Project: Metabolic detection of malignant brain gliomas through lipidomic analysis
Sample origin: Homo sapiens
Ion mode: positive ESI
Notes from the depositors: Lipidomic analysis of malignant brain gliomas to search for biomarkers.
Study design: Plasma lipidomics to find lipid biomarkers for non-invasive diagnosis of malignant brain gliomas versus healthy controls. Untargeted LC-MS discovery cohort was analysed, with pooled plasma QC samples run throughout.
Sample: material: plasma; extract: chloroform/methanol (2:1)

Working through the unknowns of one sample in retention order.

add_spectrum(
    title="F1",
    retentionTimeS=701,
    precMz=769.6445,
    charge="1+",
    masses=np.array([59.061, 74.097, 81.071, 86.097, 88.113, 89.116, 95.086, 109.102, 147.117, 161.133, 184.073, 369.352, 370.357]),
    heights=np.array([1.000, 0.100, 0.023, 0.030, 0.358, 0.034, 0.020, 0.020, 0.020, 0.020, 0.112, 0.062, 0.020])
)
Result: Best ion formula, uncertain: C48H85N2O5+. This ion alone may not settle the call. Confidence 0.71.

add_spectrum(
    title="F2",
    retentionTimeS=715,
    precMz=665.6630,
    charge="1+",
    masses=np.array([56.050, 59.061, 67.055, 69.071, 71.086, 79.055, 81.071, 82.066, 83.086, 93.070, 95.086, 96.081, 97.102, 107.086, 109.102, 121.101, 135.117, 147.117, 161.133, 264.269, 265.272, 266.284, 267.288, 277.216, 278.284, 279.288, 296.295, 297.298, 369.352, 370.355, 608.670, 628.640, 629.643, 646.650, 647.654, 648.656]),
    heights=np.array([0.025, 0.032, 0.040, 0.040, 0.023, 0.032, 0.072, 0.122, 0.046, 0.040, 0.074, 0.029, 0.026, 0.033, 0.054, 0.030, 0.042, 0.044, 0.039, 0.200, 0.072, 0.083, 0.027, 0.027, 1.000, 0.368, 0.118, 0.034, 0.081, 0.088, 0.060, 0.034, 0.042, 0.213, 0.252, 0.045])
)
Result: Tentatively the lipid Cer 43:1;O2 (C43H85NO3, [M+H]+). The selected precursor is its M+1 isotope peak. Confidence 0.52.

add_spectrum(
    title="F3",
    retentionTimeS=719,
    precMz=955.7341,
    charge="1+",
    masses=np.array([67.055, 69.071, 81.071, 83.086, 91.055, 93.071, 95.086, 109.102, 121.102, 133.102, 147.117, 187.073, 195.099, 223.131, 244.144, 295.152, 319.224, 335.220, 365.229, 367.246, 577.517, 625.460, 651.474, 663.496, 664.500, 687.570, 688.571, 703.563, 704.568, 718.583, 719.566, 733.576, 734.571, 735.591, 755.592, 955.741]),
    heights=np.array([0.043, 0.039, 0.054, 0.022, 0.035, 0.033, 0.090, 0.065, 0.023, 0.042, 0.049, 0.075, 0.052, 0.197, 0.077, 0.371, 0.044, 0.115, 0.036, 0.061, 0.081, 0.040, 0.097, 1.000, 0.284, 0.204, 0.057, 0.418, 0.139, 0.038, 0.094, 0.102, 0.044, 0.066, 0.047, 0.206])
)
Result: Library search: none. No confident formula. Small ions: 109.102 C8H13+, 95.086 C7H11+, 81.071 C6H9+.

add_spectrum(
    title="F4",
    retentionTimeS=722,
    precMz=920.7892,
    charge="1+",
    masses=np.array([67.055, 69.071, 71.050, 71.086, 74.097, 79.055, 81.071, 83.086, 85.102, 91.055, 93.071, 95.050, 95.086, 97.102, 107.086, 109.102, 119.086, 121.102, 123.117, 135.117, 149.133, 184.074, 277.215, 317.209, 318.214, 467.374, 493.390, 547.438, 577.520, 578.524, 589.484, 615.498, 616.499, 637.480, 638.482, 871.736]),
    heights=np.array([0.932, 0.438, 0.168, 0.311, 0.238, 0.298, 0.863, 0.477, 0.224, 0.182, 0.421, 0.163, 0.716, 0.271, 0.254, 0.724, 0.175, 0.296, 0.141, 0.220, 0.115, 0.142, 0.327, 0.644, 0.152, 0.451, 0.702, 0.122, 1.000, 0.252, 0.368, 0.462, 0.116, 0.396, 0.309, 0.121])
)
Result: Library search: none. No confident formula. Small ions: 109.102 C8H13+, 95.086 C7H11+, 93.071 C7H9+, 83.086 C6H11+, 81.071 C6H9+, 71.086 C5H11+, 69.071 C5H9+, 67.055 C5H7+.

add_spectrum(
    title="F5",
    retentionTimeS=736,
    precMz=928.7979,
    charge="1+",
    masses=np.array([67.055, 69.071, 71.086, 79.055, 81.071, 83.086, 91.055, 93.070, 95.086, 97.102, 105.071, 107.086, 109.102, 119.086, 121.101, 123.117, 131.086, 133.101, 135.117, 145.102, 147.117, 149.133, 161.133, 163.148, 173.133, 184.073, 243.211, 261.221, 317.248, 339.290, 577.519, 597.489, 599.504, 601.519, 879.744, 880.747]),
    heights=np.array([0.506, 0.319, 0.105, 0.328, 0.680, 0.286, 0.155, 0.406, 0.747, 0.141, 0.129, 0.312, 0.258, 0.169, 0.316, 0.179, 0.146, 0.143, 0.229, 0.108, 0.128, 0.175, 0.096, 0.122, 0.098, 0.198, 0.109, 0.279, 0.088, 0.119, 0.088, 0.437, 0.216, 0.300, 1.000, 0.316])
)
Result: Main product ions: 879.744 C57H99O6+, 95.086 C7H11+. Best ion formula, uncertain: C58H106NO7+. Confidence 0.59.

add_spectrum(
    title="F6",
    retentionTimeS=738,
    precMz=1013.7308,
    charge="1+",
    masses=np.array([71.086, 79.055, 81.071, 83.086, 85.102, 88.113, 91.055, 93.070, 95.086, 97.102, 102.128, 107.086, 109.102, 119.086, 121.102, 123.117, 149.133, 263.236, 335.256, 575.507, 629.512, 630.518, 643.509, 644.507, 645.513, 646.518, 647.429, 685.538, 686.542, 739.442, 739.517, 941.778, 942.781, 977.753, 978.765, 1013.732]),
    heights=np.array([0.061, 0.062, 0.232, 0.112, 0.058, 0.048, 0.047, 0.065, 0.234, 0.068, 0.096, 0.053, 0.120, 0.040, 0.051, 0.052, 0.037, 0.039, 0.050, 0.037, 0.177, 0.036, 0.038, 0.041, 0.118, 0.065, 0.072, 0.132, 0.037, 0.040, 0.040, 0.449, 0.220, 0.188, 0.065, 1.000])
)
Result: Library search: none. No confident formula. Small ions: 109.102 C8H13+, 102.128 C6H16N+, 97.102 C7H13+, 95.086 C7H11+, 93.070 C7H9+, 83.086 C6H11+, 81.071 C6H9+, 79.055 C6H7+.

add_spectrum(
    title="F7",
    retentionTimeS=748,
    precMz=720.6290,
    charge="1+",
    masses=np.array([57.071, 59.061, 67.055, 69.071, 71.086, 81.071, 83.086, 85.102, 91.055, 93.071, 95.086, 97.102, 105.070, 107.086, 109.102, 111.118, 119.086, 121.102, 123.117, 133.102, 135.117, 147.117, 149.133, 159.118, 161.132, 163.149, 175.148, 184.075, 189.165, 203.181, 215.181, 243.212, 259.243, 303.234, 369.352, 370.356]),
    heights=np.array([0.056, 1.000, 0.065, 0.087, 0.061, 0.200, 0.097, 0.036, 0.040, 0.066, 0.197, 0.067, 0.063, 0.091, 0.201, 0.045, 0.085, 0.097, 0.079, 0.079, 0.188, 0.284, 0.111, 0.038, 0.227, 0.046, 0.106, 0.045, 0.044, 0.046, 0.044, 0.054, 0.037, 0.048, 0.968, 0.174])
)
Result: Main product ions: 369.352 C27H45+, 161.132 C12H17+, 147.117 C11H15+, 109.102 C8H13+, 95.086 C7H11+, 81.071 C6H9+. C48H82NO3+; most likely C48H78O3 as [M+NH4]+. No structure assigned. Class: Steroids and steroid derivatives. Confidence 0.97.

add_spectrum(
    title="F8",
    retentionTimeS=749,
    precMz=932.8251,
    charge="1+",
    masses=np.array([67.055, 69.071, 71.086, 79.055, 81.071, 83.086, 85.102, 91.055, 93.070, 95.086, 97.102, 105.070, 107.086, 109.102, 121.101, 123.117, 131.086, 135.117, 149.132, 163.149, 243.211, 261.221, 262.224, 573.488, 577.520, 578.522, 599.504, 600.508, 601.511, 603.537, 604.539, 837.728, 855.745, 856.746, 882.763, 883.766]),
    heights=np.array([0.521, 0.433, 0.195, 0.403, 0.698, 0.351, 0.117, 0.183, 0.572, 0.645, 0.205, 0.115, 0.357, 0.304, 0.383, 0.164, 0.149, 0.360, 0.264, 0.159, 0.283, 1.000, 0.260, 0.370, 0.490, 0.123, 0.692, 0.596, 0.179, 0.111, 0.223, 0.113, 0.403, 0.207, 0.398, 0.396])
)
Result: Best ion formula, uncertain: C58H110NO7+.

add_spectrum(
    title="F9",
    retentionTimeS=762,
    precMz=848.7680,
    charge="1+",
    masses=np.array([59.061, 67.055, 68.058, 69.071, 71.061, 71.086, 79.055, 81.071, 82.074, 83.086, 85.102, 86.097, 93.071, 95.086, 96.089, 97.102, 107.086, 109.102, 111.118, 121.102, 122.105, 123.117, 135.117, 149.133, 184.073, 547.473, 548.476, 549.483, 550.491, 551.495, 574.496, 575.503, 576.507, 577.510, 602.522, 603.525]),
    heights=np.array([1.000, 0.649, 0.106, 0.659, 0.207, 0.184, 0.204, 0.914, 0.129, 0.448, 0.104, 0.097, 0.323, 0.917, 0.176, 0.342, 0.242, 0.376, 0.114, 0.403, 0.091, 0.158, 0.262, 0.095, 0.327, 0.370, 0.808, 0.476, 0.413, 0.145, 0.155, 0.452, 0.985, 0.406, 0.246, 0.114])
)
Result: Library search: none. No confident formula. Small ions: 121.102 C9H13+, 109.102 C8H13+, 95.086 C7H11+, 83.086 C6H11+, 81.071 C6H9+, 69.071 C5H9+, 67.055 C5H7+, 59.061 C2H7N2+.

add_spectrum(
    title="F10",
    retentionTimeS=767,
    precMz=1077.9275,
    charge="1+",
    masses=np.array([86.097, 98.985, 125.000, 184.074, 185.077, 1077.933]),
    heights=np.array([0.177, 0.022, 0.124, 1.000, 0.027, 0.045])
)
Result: Assigned ions: 125.000 C2H6O4P+, 86.097 C5H12N+. Best ion formula, uncertain: C65H126N2O7P+. Confidence 0.64.

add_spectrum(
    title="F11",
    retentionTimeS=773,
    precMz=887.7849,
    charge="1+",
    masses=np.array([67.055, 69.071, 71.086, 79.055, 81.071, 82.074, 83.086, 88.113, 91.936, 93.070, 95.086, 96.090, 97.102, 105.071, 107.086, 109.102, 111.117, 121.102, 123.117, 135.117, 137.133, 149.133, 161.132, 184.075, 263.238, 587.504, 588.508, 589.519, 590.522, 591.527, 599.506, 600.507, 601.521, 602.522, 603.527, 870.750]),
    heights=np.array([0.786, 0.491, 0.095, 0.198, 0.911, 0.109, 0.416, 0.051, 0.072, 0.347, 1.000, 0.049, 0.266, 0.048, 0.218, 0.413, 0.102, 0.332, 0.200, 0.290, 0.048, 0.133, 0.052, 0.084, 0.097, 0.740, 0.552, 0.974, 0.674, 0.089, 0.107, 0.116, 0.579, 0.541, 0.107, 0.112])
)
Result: Best ion formula, uncertain: C56H104NO6+.

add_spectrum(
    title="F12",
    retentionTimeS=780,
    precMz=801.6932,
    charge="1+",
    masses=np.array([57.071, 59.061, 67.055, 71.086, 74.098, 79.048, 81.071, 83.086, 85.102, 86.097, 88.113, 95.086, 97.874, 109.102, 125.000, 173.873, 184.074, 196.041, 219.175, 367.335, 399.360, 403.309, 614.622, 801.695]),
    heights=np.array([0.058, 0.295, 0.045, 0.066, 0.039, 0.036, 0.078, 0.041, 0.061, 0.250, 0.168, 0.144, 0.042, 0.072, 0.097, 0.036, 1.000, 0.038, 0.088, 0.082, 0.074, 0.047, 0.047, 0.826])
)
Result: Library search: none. No confident formula. Small ions: 109.102 C8H13+, 95.086 C7H11+, 88.113 C5H14N+, 86.097 C5H12N+, 85.102 C6H13+, 81.071 C6H9+, 71.086 C5H11+, 59.061 C2H7N2+.

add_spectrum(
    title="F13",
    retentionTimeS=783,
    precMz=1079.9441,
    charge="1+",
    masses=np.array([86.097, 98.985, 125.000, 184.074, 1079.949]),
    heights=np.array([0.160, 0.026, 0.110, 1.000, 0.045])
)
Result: Main product ions: 125.000 C2H6O4P+, 86.097 C5H12N+. Best ion formula, uncertain: C65H128N2O7P+. Confidence 0.71.

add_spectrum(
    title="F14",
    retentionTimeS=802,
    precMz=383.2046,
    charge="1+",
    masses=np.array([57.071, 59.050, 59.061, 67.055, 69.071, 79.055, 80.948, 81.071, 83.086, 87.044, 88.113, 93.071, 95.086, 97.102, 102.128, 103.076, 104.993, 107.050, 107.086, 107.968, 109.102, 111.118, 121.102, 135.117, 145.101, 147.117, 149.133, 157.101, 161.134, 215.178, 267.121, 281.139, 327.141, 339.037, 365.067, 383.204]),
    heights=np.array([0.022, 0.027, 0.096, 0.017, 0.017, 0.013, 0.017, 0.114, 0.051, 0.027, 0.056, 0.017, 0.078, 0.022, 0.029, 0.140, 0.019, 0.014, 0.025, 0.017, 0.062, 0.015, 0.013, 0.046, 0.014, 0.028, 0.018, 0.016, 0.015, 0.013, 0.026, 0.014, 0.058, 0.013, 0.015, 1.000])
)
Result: Fragments: 103.076 C5H11O2+, 81.071 C6H9+. Likely Tributyl citrate, CCCCOC(=O)CC(O)(CC(=O)OCCCC)C(=O)OCCCC or a close isomer (C18H32O7, [M+Na]+). Confidence 0.83.
Possible structures for C18H32O7 [M+Na]+ (probability): Tributyl citrate, CCCCOC(=O)CC(O)(CC(=O)OCCCC)C(=O)OCCCC 38% | other 62%

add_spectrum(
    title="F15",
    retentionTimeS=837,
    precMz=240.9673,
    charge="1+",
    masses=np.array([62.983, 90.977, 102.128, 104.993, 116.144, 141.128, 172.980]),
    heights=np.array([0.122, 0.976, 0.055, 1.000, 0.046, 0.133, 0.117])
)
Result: Probably not a sample metabolite as such: salt cluster ion, C4H5O6Na4+. Confidence 0.97.

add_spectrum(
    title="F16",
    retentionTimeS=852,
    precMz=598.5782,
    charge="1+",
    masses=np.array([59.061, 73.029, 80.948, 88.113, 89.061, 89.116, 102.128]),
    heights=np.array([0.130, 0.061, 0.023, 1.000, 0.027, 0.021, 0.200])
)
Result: Best ion formula, uncertain: C37H76NO4+. Confidence 0.62.
